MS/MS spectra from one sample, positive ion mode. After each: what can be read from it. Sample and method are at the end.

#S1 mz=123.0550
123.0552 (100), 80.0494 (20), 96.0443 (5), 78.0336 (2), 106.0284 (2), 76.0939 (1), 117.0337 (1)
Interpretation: Likely Nicotinamide, NC(=O)c1cccnc1 or a close isomer (C6H6N2O, [M+H]+). Estimated probability 0.72. RT 84 s. Collision energy 50.
Annotated peaks: 123.0552: C6H7N2O+ (precursor); 106.0284: C6H4NO+ loss of NH3; 96.0443: C5H6NO+ loss of HCN; 80.0494: C5H6N+ loss of HNCO; 78.0336: C5H4N+ loss of CH3NO
Candidates for C6H6N2O [M+H]+, with the chance of each: Nicotinamide, NC(=O)c1cccnc1, p=0.44; none of these, p=0.56

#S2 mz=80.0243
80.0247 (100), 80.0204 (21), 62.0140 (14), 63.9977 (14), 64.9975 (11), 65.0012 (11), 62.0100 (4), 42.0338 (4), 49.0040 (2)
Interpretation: Ion formula C2H7OS+; adduct and structure open. What was isolated is the M+1 isotope of that ion. RT 82 s. Collision energy 50.

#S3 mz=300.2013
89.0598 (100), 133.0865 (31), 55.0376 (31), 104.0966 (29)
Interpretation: [M+NH4]+ of C12H26O7; a weak lead is Hexaethylene glycol, OCCOCCOCCOCCOCCOCCO or something close to it. Estimated probability 0.53. RT 86 s. Collision energy 50.
Annotated peaks: 133.0865: C6H13O3+; 89.0598: C4H9O2+
Candidates for C12H26O7 [M+NH4]+, with the chance of each: Hexaethylene glycol, OCCOCCOCCOCCOCCOCCO, p=0.49; none of these, p=0.51

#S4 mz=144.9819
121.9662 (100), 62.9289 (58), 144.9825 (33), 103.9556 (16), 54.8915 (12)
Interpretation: Reads as inorganic or metal-containing ion. Estimated probability 0.65. RT 85 s. Collision energy 50.

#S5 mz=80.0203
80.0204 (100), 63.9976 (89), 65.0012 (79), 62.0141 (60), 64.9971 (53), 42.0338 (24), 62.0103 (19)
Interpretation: No confident match or formula. The spectrum may be mixed. RT 84 s. Collision energy 50.

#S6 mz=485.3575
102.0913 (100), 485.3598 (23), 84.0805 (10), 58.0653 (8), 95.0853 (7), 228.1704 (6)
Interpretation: Tentative composition C26H49N2O6+. Estimated probability 0.88. RT 84 s. Collision energy 50.
Annotated peaks: 485.3598: C26H49N2O6+ (precursor); 102.0913: C5H12NO+; 95.0853: C7H11+; 84.0805: C5H10N+; 58.0653: C3H8N+
Candidates for C26H48N2O6 [M+H]+, with the chance of each: CC1(C)CC(OC(=O)CCC(=O)OC2CC(C)(C)N(CCO)C(C)(C)C2)CC(C)(C)N1CCO, p=0.11; CC1(C)CC(C(CC(=O)O)(C(=O)O)C2CC(C)(C)N(CCO)C(C)(C)C2)CC(C)(C)N1CCO, p=0.04; CCON1C(C)(C)CC(OC(=O)CCC(=O)OC2CC(C)(C)N(OCC)C(C)(C)C2)CC1(C)C, p=0.03; none of these, p=0.82

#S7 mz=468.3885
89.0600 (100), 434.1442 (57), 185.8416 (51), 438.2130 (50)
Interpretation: Tentative composition C24H54NO7+. Much of the strong signal is not assigned to this ion. RT 83 s. Collision energy 50.

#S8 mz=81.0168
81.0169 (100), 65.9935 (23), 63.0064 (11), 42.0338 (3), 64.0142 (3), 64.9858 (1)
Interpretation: Losses from the precursor: H2O to 63.0064. Small ions: 42.0338 C2H4N+. RT 86 s. Collision energy 50.

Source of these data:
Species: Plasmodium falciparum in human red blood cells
MS platform: Thermo Orbitrap Exploris 240
Strain: PfD7-GFP
Health: infected
Time: 8 h
Treatment: vehicle (DMSO)
Material: red blood cells
Sample: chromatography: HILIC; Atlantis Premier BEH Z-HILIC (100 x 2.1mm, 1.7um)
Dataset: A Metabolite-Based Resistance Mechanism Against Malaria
